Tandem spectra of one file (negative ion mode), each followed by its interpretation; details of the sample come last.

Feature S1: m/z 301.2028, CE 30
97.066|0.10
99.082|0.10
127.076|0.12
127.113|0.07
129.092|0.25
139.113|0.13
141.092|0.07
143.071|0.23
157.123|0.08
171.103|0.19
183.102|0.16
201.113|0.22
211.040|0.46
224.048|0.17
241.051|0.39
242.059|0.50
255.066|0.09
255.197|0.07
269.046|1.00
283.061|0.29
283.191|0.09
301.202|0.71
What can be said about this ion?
Best ion formula, uncertain: C16H29O5-. A better scan would help confirm this. The spectrum may be mixed. Observed at 0.9 min.

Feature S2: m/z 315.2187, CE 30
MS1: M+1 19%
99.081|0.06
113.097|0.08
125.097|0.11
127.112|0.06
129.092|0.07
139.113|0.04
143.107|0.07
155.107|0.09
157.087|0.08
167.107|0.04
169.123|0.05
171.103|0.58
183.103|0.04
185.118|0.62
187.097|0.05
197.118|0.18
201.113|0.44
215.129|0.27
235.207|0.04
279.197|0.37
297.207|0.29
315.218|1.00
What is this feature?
C17H31O5-; most likely C17H32O5 as [M-H]-. No structure assigned. Likely class: Fatty Acyls. Observed at 1.0 min.
Annotated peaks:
  99.081 = C6H11O-
  113.097 = C7H13O-
  125.097 = C8H13O-
  127.112 = C8H15O-
  129.092 = C7H13O2-
  139.113 = C9H15O-
  143.107 = C8H15O2-
  155.107 = C9H15O2-
  157.087 = C8H13O3-
  167.107 = C10H15O2-
  169.123 = C10H17O2-
  171.103 = C9H15O3-
  183.103 = C10H15O3-
  185.118 = C10H17O3-
  187.097 = C9H15O4-
  197.118 = C11H17O3-
  201.113 = C10H17O4-
  215.129 = C11H19O4-
  235.207 = C16H27O- (CH4O4 lost)
  279.197 = C17H27O3- (2 H2O lost)
  297.207 = C17H29O4- (H2O lost)
  315.218 = precursor

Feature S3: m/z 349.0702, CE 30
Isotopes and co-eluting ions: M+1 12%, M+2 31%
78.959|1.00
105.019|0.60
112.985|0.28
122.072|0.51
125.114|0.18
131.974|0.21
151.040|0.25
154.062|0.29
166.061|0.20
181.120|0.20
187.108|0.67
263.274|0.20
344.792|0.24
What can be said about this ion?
Not annotated. Observed at 0.9 min.

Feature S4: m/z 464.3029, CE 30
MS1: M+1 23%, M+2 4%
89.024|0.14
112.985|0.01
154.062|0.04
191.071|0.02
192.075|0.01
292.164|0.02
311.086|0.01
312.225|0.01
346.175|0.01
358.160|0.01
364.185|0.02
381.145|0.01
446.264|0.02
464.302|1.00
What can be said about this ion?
Tentatively glycocholic acid, CC(CCC(=O)NCC(=O)O)C1CCC2C3C(O)CC4CC(O)CCC4(C)C3CC(O)C12C or a related isomer (C26H43NO6, [M-H]-). A better scan would help confirm this. Observed at 1.0 min.
Annotated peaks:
  89.024 = C3H5O3-
  191.071 = C11H11O3-
  464.302 = precursor
Chance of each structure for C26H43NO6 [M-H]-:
  glycocholic acid, CC(CCC(=O)NCC(=O)O)C1CCC2C3C(O)CC4CC(O)CCC4(C)C3CC(O)C12C: 10%
  glycohyocholic acid, CC(CCC(=O)NCC(=O)O)C1CCC2C3C(O)C(O)C4CC(O)CCC4(C)C3CCC12C: 4%
  something else: 86%

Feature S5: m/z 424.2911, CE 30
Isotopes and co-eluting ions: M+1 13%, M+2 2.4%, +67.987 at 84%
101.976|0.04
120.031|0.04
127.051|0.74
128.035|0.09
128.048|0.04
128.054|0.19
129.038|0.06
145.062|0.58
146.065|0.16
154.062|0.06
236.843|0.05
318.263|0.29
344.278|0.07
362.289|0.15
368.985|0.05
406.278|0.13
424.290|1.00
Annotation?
C23H39N2O5-; most likely C23H40N2O5 as [M-H]-. No structure assigned. Likely class: Carboxylic acids and derivatives. What was isolated is the M+1 isotope of that ion. Observed at 1.0 min.

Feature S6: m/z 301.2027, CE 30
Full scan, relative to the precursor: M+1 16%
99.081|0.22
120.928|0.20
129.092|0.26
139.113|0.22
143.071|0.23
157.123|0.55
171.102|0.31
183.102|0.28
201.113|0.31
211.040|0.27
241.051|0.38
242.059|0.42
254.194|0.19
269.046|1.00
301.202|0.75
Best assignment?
Best ion formula, uncertain: C16H29O5-. Observed at 1.0 min.

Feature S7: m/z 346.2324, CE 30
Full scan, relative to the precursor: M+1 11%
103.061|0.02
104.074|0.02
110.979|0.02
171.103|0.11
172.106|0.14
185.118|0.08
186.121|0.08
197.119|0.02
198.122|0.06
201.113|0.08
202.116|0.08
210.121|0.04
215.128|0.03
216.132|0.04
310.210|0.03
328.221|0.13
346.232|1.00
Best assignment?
Ion formula C18H33O6-; adduct and structure open. What was isolated is the M+1 isotope of that ion. Observed at 1.0 min.

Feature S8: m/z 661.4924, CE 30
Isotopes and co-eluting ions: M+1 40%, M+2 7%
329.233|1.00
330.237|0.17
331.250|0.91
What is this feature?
Tentative formulas, best first: C36H69O10- (73% of fragment height); C37H65N4O6- (76% of fragment height). If C36H69O10-: fragment formulas: 331.250 C18H35O5-, 329.233 C18H33O5-. Observed at 1.0 min.

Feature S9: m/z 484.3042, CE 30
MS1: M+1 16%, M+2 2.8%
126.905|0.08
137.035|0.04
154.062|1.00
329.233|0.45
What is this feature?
Tentative formulas, best first: C24H42N3O7- (74% of fragment height). Observed at 1.0 min.

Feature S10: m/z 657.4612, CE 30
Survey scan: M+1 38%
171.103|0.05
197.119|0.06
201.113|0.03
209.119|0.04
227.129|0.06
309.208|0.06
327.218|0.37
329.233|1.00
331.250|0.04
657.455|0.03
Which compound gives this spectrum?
Tentative formulas, best first: C36H65O10- (93% of fragment height); C35H66N2O7P- (95% of fragment height); C37H61N4O6- (98% of fragment height). Observed at 1.0 min.

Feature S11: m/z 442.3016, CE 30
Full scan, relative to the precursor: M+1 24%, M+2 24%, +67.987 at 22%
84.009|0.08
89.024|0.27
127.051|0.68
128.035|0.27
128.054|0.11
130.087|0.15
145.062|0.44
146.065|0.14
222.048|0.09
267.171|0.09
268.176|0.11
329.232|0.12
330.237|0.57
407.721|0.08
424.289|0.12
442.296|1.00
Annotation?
C23H41N2O6-; most likely C23H42N2O6 as [M-H]-. No structure assigned. Likely class: Carboxylic acids and derivatives. What was isolated is the M+1 isotope of that ion. Observed at 1.0 min.

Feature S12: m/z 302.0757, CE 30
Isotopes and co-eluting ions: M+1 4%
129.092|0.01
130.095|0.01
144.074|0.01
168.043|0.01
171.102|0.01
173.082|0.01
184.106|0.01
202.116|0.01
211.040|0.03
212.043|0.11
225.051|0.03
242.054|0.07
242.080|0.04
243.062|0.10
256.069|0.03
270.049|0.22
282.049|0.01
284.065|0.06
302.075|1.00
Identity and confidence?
Best ion formula, uncertain: C16H13O6-. What was isolated is the M+1 isotope of that ion. Observed at 0.9 min.

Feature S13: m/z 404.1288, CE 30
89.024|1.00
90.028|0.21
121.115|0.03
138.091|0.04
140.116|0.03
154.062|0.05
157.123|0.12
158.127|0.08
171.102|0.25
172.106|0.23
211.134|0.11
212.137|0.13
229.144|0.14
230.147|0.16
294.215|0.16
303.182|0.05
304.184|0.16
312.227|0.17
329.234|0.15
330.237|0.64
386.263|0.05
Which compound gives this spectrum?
Ion formula C17H23O11-; adduct and structure open. What was isolated is the M+1 isotope of that ion. The spectrum may be mixed. Observed at 0.8 min.

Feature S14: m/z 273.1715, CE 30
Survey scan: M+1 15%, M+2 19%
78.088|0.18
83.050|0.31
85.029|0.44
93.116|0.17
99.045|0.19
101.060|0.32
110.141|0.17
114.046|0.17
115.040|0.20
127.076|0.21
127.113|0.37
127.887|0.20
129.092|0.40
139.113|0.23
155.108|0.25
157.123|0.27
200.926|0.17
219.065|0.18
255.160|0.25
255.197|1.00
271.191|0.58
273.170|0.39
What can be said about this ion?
Best ion formula, uncertain: C14H25O5-. Observed at 1.0 min.
Annotated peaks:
  83.050 = C5H7O-
  85.029 = C4H5O2-
  99.045 = C5H7O2-
  101.060 = C5H9O2-
  114.046 = C9H6-•
  115.040 = C5H7O3-
  127.076 = C7H11O2-
  127.113 = C8H15O-
  129.092 = C7H13O2-
  139.113 = C9H15O-
  155.108 = C9H15O2-
  157.123 = C9H17O2-
  255.160 = C14H23O4- (H2O lost)
  273.170 = precursor
Chance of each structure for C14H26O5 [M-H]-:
  CCCCCC(O)C1CC(O)C(CCCC(=O)O)O1: 13%
  something else: 87%

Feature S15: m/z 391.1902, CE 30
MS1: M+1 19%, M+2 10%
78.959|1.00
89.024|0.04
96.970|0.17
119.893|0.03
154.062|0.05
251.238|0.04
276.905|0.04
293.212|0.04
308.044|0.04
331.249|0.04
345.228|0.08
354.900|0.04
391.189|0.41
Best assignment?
Best ion formula, uncertain: C18H32O7P-. Observed at 0.9 min.
Annotated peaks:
  78.959 = O3P-
  96.970 = H2O4P-
  293.212 = C18H29O3- (H3PO4 lost)
  391.189 = precursor

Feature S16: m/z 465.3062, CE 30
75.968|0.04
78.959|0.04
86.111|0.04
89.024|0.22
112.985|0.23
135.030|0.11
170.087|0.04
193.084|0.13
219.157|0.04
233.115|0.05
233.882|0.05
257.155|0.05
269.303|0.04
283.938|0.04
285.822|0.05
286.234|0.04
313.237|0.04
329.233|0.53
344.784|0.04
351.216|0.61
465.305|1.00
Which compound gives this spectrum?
Tentatively glycocholic acid, CC(CCC(=O)NCC(=O)O)C1CCC2C3C(O)CC4CC(O)CCC4(C)C3CC(O)C12C or a related isomer (C26H43NO6, [M-H]-). What was isolated is the M+1 isotope of that ion. The spectrum may be mixed. Observed at 1.0 min.

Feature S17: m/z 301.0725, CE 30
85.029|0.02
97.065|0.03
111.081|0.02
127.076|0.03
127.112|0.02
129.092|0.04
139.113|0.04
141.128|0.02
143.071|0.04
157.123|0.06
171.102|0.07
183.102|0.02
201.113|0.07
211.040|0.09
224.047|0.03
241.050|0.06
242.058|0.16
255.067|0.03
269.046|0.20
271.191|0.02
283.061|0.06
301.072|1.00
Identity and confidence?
Ion formula C16H13O6-; adduct and structure open. A better scan would help confirm this. The spectrum may be mixed. Observed at 1.0 min.
Annotated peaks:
  85.029 = C4H5O2-
  211.040 = C13H7O3- (C3H6O3 lost)
  224.047 = C14H8O3-•
  241.050 = C14H9O4- (C2H4O2 lost)
  242.058 = C14H10O4-•
  255.067 = C15H11O4- (CH2O2 lost)
  269.046 = C15H9O5- (CH4O lost)
  283.061 = C16H11O5- (H2O lost)
  301.072 = precursor

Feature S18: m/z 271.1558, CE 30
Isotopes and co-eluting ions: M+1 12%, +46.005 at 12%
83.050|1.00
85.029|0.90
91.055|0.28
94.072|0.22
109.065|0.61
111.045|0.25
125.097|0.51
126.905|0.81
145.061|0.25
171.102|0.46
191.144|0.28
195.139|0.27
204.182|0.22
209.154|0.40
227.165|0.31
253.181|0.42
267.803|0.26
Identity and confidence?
Best ion formula, uncertain: C14H23O5-. Observed at 0.9 min.
Annotated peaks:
  83.050 = C5H7O-
  85.029 = C4H5O2-
  91.055 = C7H7-
  109.065 = C7H9O-
  111.045 = C6H7O2-
  125.097 = C8H13O-
  171.102 = C9H15O3-
  191.144 = C13H19O- (CH4O4 lost)
  195.139 = C12H19O2- (C2H4O3 lost)
  209.154 = C13H21O2- (CH2O3 lost)
  227.165 = C13H23O3- (CO2 lost)
Chance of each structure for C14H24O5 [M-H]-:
  CCCCCC=CC(O)C1OC(CC(=O)O)CC1O: 24%
  something else: 76%

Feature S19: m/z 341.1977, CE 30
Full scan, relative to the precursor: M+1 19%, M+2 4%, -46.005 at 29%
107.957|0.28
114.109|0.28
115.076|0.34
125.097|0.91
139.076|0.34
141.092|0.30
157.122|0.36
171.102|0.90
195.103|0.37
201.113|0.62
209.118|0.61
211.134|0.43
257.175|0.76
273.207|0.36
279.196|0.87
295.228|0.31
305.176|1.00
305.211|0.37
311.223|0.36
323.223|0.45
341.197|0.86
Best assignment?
Best ion formula, uncertain: C18H29O6-. Observed at 1.0 min.
Annotated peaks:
  115.076 = C6H11O2-
  125.097 = C8H13O-
  139.076 = C8H11O2-
  141.092 = C8H13O2-
  157.122 = C9H17O2-
  171.102 = C9H15O3-
  195.103 = C11H15O3-
  201.113 = C10H17O4-
  209.118 = C12H17O3-
  211.134 = C12H19O3-
  257.175 = C14H25O4- (C4H4O2 lost)
  279.196 = C17H27O3- (CH2O3 lost)
  305.176 = C18H25O4- (2 H2O lost)
  341.197 = precursor

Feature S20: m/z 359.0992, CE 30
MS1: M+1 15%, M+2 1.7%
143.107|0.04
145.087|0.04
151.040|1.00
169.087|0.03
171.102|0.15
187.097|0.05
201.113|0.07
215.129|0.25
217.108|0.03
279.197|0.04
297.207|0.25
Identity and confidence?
Tentatively COC(=O)c1ccc(OC2OC(CO)C(O)C(O)C2O)cc1 or a related isomer (C14H18O8, [M+HCOO]-). Observed at 0.9 min.
Annotated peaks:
  143.107 = C8H15O2-
  151.040 = C8H7O3-
  171.102 = C9H15O3-
  187.097 = C9H15O4-
Chance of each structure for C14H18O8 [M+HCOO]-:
  COC(=O)c1ccc(OC2OC(CO)C(O)C(O)C2O)cc1: 62%
  something else: 38%

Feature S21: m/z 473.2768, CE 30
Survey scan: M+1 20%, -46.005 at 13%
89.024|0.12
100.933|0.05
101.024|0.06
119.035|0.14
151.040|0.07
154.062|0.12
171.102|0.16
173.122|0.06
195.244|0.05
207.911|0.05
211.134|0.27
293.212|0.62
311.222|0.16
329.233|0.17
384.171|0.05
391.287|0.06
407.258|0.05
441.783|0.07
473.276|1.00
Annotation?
Best ion formula, uncertain: C24H41O9-. Likely class: Fatty Acyls. Observed at 1.0 min.
Annotated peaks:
  89.024 = C3H5O3-
  101.024 = C4H5O3-
  119.035 = C4H7O4-
  151.040 = C8H7O3-
  171.102 = C9H15O3-
  211.134 = C12H19O3-
  293.212 = C18H29O3-
  311.222 = C18H31O4-
  329.233 = C18H33O5-
  473.276 = precursor

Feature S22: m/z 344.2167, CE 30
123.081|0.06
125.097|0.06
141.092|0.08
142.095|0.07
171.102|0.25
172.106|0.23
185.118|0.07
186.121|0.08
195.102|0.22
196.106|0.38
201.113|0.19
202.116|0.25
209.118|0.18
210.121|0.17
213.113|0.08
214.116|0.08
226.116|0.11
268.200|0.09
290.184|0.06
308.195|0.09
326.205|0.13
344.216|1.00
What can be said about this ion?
Ion formula C18H31O6-; adduct and structure open. What was isolated is the M+1 isotope of that ion. Observed at 0.9 min.

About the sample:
Source: Helicoverpa armigera
MS platform: Thermo Fusion Tribrid Orbitrap
Treatment: artificial diet (control)
Material: whole larvae
Method: negative mode
Time: late response (48 h)
Medium: artificial diet
Sample: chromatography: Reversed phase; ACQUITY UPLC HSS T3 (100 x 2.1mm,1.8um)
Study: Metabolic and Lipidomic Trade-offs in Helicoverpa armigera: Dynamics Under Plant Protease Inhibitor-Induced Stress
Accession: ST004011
